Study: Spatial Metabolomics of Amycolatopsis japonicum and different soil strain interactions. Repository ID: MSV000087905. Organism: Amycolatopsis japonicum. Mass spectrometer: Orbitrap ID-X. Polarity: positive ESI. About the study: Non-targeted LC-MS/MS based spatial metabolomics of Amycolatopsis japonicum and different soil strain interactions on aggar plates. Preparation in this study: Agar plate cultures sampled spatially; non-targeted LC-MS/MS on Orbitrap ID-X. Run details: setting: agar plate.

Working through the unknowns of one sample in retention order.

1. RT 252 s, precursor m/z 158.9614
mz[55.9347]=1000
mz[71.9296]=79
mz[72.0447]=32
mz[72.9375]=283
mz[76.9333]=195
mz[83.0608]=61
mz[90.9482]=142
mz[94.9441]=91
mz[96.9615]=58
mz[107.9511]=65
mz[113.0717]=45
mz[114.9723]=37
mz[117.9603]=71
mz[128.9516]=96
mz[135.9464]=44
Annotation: Reads as inorganic or metal-containing ion. (p = 0.80)

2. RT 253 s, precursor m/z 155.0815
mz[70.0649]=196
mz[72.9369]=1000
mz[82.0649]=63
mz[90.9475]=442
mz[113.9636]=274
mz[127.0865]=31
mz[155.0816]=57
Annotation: Tentative composition C7H11N2O2+. Some main peaks are unassigned, so the spectrum may be mixed.

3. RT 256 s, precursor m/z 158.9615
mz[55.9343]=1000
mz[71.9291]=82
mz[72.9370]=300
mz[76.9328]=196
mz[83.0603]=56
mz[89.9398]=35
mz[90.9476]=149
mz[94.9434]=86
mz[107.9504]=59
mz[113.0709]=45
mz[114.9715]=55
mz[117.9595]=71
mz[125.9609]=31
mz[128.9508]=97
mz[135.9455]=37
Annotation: Reads as inorganic or metal-containing ion. (p = 0.80)

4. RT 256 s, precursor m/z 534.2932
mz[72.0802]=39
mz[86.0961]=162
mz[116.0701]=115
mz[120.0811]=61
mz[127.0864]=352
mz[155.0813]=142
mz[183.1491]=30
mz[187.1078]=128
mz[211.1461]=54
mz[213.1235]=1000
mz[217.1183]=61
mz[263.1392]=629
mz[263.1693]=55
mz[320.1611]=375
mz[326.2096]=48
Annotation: Candidate ion formulas, none certain: C26H40N5O7+, score 0.13. Fragments with one fitting formula: 155.0813 C7H11N2O2+, 127.0864 C6H11N2O+, 120.0811 C8H10N+, 116.0701 C5H10NO2+, 86.0961 C5H12N+.

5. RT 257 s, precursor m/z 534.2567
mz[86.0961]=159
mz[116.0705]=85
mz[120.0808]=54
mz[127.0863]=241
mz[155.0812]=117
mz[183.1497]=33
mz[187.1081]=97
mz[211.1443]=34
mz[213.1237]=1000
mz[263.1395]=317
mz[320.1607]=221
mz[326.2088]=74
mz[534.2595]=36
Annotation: Candidate ion formulas, none certain: C25H36N5O8+, score 0.11. Fragments with one fitting formula: 155.0812 C7H11N2O2+, 127.0863 C6H11N2O+, 120.0808 C8H10N+, 116.0705 C5H10NO2+, 86.0961 C5H12N+.

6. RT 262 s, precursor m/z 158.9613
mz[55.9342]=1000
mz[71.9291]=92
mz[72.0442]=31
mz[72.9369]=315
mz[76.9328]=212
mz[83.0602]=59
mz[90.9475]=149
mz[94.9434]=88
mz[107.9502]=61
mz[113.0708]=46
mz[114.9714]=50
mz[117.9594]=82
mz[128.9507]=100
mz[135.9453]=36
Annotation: Reads as inorganic or metal-containing ion. (p = 0.80)

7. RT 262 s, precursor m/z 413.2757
mz[70.0648]=1000 (C4H8N+)
mz[72.0806]=36
mz[86.0961]=207 (C5H12N+)
mz[156.0763]=35
mz[157.1329]=111 (C8H17N2O+)
mz[183.1493]=76 (C10H19N2O+)
mz[187.1077]=144 (C8H15N2O3+)
mz[229.1549]=942 (C11H21N2O3+)
Annotation: Tentatively CCC(C)C(NC(=O)C(N)CC(C)C)C(=O)N1CCCC1C(=O)NC(C)C(=O)O or a related isomer (C20H36N4O5, [M+H]+). Class: Polypeptides. (p = 0.52)

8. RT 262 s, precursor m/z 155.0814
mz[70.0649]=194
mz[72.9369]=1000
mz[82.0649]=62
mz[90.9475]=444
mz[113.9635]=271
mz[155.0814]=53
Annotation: Tentative composition C7H11N2O2+. May be an in-source fragment. Some main peaks are unassigned, so the spectrum may be mixed.

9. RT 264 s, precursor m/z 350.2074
mz[86.0962]=85 (C5H12N+)
mz[120.0806]=1000 (C8H10N+)
mz[130.0649]=253 (C9H8N+)
mz[132.1018]=38
mz[191.1179]=229 (C11H15N2O+)
Annotation: Tentatively Ala-Phe-Ile, CCC(C)C(NC(=O)C(Cc1ccccc1)NC(=O)C(C)N)C(=O)O or a related isomer (C18H27N3O4, [M+H]+). (p = 0.51)

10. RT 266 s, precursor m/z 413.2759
mz[70.0650]=279 (C4H8N+)
mz[84.0809]=34
mz[86.0963]=1000 (C5H12N+)
mz[116.0706]=458 (C5H10NO2+)
mz[141.1022]=65 (C7H13N2O+)
mz[157.1335]=712 (C8H17N2O+)
mz[169.0963]=41 (C8H13N2O2+)
mz[185.1287]=357 (C9H17N2O2+)
mz[187.1078]=137 (C8H15N2O3+)
mz[229.1552]=253 (C11H21N2O3+)
mz[253.1914]=31
mz[298.2151]=37
Annotation: Tentatively CCC(C)C(N)C(=O)NC(CC(C)C)C(=O)NC(C)C(=O)N1CCCC1C(=O)O or a related isomer (C20H36N4O5, [M+H]+). Class: Polypeptides. (p = 0.52)

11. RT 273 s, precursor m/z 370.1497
mz[84.0441]=89 (C4H6NO+)
mz[120.0807]=1000 (C8H10N+)
mz[127.0755]=31
mz[156.0655]=188 (C7H10NO3+)
mz[166.0863]=120 (C9H12NO2+)
mz[174.0766]=51 (C7H12NO4+)
mz[177.1026]=108
mz[223.0971]=349 (C12H15O4+)
mz[370.1500]=41 (C17H24NO8+ (precursor))
Annotation: Tentative composition C17H24NO8+. Class: Carboxylic acids and derivatives. A better scan would help confirm this. (p = 0.90)

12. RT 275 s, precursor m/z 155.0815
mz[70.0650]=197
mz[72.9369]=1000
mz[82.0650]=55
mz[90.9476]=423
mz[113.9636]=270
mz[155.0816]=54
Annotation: Tentative composition C7H11N2O2+. Some main peaks are unassigned, so the spectrum may be mixed.

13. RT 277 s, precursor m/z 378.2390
mz[70.0654]=39
mz[72.0810]=237 (C4H10N+)
mz[86.0968]=234 (C5H12N+)
mz[120.0815]=1000 (C8H10N+)
mz[219.1513]=126
mz[233.1668]=164
Annotation: Ion C20H32N3O4+, likely [M+H]+ of C20H31N3O4; structure open. (p = 0.96).
Ranked candidates for C20H31N3O4 [M+H]+: Phe-Val-Ile, CCC(C)C(NC(=O)C(NC(=O)C(N)Cc1ccccc1)C(C)C)C(=O)O (0.05) | Phe-Leu-Val, CC(C)CC(NC(=O)C(N)Cc1ccccc1)C(=O)NC(C(=O)O)C(C)C (0.05) | Phe-Ile-Val, CCC(C)C(NC(=O)C(N)Cc1ccccc1)C(=O)NC(C(=O)O)C(C)C (0.04) | other (0.86)

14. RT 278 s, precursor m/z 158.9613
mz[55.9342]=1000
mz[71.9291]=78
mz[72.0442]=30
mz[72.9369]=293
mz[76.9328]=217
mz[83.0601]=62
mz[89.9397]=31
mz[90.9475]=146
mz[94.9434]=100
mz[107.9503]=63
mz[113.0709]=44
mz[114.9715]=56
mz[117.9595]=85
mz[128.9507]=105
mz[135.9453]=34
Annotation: Reads as inorganic or metal-containing ion. (p = 0.80)

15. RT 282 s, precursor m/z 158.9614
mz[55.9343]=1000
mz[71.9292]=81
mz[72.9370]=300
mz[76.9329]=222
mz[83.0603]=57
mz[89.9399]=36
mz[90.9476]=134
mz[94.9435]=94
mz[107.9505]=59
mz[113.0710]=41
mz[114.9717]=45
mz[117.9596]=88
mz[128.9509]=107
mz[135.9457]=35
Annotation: Reads as inorganic or metal-containing ion. (p = 0.80)

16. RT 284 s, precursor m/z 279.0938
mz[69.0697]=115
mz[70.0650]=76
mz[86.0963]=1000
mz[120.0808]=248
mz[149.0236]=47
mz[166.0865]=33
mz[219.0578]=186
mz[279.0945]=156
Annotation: Candidate ion formulas, none certain: C8H15N4O7+, score 0.67. If right, neutral C8H14N4O7, [M+H]+. Assuming C8H15N4O7+: main product ions: 86.0963 C5H12N+, 70.0650 C4H8N+, 69.0697 C5H9+.

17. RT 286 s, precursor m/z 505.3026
mz[70.0648]=471 (C4H8N+)
mz[86.0961]=122 (C5H12N+)
mz[104.0523]=36
mz[136.0756]=123 (C8H10NO+)
mz[215.1396]=46 (C10H19N2O3+)
mz[229.1550]=1000 (C11H21N2O3+)
mz[249.1591]=105 (C14H21N2O2+)
mz[263.1409]=35
Annotation: Tentatively CCC(C)C(NC(=O)C1CCCN1C(=O)C(NC(=O)C(N)Cc1ccc(O)cc1)C(C)CC)C(=O)O or a related isomer (C26H40N4O6, [M+H]+). (p = 0.53)

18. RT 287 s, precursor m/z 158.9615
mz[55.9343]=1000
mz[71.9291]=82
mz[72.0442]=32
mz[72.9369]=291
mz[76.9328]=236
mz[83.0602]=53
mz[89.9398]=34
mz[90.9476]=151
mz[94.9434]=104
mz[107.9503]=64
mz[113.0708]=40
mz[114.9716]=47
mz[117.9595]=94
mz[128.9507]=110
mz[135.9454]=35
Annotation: Reads as inorganic or metal-containing ion. (p = 0.80)

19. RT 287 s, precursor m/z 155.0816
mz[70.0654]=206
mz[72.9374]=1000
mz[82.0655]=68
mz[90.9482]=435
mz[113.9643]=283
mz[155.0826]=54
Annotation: Tentative composition C7H11N2O2+. Some main peaks are unassigned, so the spectrum may be mixed.

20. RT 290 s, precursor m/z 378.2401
mz[72.0805]=398 (C4H10N+)
mz[86.0961]=49 (C5H12N+)
mz[120.0807]=1000 (C8H10N+)
mz[219.1495]=426 (C13H19N2O+)
mz[247.1459]=37
Annotation: Tentatively Phe-Leu-Val, CC(C)CC(NC(=O)C(N)Cc1ccccc1)C(=O)NC(C(=O)O)C(C)C or a related isomer (C20H31N3O4, [M+H]+). Class: Polypeptides. (p = 0.53)

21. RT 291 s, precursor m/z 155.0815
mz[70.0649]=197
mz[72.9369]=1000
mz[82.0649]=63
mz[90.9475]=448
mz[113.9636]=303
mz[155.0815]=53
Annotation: Tentative composition C7H11N2O2+. Some main peaks are unassigned, so the spectrum may be mixed.

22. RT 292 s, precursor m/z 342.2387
mz[69.0694]=49 (C5H9+)
mz[70.0649]=144 (C4H8N+)
mz[86.0961]=132 (C5H12N+)
mz[112.1119]=1000 (C7H14N+)
mz[183.1481]=50
mz[225.1966]=396 (C13H25N2O+)
mz[229.1554]=54 (C11H21N2O3+)
mz[325.3252]=38
Annotation: Ion C17H32N3O4+, likely [M+H]+ of C17H31N3O4; structure open. (p = 0.78)

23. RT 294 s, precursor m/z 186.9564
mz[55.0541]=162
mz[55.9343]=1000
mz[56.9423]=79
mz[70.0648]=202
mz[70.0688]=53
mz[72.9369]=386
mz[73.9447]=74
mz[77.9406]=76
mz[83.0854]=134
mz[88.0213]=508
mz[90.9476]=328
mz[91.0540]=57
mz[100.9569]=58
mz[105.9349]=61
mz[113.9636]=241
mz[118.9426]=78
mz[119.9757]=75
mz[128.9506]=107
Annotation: Reads as inorganic or metal-containing ion. (p = 0.80)

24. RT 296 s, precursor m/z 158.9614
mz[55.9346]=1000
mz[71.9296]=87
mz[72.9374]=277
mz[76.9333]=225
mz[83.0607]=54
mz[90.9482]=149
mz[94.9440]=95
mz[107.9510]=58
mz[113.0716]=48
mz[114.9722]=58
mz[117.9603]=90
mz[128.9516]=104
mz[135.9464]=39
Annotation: Reads as inorganic or metal-containing ion. (p = 0.80)

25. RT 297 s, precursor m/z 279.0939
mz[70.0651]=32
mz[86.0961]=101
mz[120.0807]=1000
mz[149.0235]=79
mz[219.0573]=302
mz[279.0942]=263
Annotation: Fragments with one fitting formula: 120.0807 C8H10N+, 86.0961 C5H12N+.
